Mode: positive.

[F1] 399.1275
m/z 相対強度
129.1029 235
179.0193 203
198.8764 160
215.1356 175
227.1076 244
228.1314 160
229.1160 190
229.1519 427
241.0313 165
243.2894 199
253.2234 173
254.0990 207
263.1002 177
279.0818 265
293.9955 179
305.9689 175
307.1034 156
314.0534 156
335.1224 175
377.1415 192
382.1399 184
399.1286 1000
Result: Ion formula C17H20N4NaO6+; adduct and structure open. This ion alone may not settle the call. RT 3.3 min.

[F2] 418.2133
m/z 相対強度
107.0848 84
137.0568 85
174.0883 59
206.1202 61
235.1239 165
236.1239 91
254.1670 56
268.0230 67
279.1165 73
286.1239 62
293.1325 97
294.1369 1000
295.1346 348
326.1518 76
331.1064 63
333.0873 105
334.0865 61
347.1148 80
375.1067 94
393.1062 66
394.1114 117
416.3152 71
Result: Best ion formula, uncertain: C25H28N3O3+. RT 5.1 min.
Peaks:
326.1518 C18H20N3O3+ loss of C7H8
295.1346 C19H19O3+
294.1369 C18H18N2O2+•
293.1325 C23H17+
286.1239 C20H16NO+
279.1165 C22H15+
235.1239 C16H15N2+
174.0883 C6H12N3O3+
107.0848 C8H11+

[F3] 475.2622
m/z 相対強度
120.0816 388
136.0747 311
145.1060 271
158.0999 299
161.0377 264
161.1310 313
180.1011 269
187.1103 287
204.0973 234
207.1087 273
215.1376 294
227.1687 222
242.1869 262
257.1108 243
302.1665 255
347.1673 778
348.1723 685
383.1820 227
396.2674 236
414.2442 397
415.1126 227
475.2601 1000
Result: Low-mass fragments fit 120.0816 C8H10N+. Often a marker: 120.0816 (phenylalanine immonium); isomers are possible. RT 4.8 min.

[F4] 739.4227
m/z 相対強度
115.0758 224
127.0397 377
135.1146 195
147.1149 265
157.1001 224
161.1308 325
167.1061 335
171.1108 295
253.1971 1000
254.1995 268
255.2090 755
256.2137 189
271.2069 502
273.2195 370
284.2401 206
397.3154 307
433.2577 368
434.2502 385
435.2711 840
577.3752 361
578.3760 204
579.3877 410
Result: Low-mass fragments fit 127.0397 C6H7O3+, 115.0758 C6H11O2+. RT 5.2 min.

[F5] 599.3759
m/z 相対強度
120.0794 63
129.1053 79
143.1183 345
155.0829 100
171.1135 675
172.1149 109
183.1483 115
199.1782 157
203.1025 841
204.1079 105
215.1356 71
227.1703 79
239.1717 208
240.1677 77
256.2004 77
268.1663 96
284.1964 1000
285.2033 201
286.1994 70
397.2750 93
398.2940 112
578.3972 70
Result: Best ion formula, uncertain: C28H51N6O8+. RT 4.4 min.
Peaks:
398.2940 C25H38N2O2+•
285.2033 C12H25N6O2+
284.1964 C14H26N3O3+
268.1663 C13H22N3O3+
240.1677 C7H22N5O4+
239.1717 C8H23N4O4+
203.1025 C8H15N2O4+
171.1135 C8H15N2O2+
143.1183 C7H15N2O+

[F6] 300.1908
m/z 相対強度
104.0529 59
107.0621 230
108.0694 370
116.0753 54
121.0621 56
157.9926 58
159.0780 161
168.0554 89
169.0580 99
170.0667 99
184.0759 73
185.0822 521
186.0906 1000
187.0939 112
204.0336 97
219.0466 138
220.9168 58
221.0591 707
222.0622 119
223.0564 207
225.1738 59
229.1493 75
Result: No confident match or formula. RT 1.0 min.

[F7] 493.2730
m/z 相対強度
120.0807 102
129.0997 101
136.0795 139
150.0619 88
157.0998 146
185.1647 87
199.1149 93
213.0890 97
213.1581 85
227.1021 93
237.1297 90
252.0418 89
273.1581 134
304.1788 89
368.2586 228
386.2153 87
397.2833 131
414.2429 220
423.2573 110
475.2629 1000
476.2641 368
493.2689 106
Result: Precursor loses H2O to 475.2629. Low-mass fragments fit 120.0807 C8H10N+. RT 4.3 min.

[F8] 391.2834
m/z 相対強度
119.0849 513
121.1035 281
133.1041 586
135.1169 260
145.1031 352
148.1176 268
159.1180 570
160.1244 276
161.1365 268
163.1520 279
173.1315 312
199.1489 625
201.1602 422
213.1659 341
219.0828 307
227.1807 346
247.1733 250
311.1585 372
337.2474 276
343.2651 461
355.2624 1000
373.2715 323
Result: Ion C24H39O4+, likely [M+H]+ of C24H38O4; structure open. RT 5.8 min.

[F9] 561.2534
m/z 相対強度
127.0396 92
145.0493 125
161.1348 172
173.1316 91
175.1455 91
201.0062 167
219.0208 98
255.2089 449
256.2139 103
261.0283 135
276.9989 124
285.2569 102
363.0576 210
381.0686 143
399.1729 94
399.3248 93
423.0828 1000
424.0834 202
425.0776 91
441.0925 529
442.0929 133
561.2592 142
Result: Low-mass fragments fit 127.0396 C6H7O3+. RT 5.3 min.

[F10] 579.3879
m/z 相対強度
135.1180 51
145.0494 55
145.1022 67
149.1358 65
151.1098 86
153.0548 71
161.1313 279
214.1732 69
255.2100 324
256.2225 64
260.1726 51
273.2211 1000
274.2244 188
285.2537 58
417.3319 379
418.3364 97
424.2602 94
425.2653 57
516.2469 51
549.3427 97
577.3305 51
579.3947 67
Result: Low-mass fragments fit 153.0548 C8H9O3+, 145.1022 C11H13+. RT 6.2 min.

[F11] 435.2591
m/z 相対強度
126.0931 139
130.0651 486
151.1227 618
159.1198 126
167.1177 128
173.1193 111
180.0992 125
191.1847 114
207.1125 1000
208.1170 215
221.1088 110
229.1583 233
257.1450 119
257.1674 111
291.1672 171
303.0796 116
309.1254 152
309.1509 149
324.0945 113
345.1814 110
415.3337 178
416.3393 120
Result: Low-mass fragments fit 151.1227 C9H15N2+, 130.0651 C9H8N+. Often a marker: 130.0651 (indole methylene); isomers are possible. RT 6.0 min.

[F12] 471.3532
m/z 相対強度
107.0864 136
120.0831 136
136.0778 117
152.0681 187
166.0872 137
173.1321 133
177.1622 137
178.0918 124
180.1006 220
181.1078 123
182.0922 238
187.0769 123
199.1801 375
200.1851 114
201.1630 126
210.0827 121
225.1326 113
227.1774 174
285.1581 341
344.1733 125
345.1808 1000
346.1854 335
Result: Low-mass fragments fit 173.1321 C13H17+, 166.0872 C9H12NO2+, 107.0864 C8H11+. RT 5.0 min.

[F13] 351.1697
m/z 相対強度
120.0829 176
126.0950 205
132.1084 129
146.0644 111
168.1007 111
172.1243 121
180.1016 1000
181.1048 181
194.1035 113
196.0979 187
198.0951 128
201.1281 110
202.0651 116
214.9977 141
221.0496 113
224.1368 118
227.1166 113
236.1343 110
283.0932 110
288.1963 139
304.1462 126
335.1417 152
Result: Candidate ion formulas, none certain: C13H27N4O5S+ 0.40. RT 4.4 min.

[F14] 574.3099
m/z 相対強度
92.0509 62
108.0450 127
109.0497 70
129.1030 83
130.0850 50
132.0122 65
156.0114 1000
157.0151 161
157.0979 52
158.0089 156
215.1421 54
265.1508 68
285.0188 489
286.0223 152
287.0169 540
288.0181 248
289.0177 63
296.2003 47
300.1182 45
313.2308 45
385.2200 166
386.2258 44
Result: Low-mass fragments fit 129.1030 C6H13N2O+, 109.0497 C3H9O4+, 108.0450 C6H6NO+. RT 3.7 min.

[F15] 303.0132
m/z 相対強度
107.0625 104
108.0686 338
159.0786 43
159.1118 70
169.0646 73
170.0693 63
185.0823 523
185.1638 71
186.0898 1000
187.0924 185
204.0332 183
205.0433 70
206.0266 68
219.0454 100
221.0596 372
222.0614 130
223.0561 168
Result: Precursor loses SO3 to 223.0561. Candidate ion formulas, none certain: C10H12ClN4OS2+ 0.15. RT 0.9 min.

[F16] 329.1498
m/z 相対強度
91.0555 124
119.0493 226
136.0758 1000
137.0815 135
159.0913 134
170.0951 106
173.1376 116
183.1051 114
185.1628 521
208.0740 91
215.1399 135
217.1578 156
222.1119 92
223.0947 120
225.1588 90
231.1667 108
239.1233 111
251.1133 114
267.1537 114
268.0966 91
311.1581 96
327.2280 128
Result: Ion C18H21N2O4+, likely [M+H]+ of C18H20N2O4; structure open. RT 3.1 min.

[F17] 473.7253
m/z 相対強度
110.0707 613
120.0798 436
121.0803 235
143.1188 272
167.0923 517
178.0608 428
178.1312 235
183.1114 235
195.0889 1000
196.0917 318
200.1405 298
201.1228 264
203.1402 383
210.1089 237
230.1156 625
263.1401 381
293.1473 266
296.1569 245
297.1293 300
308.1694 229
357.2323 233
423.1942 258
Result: Low-mass fragments fit 143.1188 C7H15N2O+. RT 4.5 min.

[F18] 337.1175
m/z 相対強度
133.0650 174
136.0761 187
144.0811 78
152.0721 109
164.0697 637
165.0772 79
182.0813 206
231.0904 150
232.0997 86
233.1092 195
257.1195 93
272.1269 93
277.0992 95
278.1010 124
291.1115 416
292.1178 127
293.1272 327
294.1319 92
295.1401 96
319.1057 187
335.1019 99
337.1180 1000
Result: Ion formula C19H17N2O4+; adduct and structure open. A better scan would help confirm this. RT 4.5 min.

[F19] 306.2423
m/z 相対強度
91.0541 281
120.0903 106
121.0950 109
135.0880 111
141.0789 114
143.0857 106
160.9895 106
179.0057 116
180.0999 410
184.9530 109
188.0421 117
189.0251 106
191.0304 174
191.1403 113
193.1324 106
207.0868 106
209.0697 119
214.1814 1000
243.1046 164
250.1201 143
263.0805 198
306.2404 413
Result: Best ion formula, uncertain: C19H32NO2+. Some main peaks are unassigned, so the spectrum may be mixed. RT 5.2 min.

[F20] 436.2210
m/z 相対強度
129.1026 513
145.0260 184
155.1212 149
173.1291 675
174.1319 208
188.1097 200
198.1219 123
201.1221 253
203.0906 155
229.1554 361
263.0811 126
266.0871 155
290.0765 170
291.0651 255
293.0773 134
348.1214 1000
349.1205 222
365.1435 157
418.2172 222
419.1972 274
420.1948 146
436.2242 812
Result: Low-mass fragments fit 129.1026 C6H13N2O+. RT 4.0 min.

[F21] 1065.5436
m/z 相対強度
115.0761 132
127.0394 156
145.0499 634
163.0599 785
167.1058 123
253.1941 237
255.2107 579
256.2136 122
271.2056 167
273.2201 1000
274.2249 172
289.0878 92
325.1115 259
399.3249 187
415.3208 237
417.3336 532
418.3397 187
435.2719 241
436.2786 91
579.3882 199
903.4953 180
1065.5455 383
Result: Ion formula C51H85O23+; adduct and structure open. RT 5.2 min.

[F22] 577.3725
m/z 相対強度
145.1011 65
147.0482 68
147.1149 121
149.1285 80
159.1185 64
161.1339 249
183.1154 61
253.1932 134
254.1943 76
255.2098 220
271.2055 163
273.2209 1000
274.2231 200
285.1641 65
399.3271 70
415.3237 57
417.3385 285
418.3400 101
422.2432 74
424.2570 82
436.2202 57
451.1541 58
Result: Low-mass fragments fit 149.1285 C6H17N2O2+, 145.1011 C11H13+. RT 6.2 min.

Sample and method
Organism or sample type: Homo sapiens
Acquired on: maXis
Study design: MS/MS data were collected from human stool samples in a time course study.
Method: maXis instrument, MS/MS
Material: stool
Project: Human Stool Study from Human Stool
Repository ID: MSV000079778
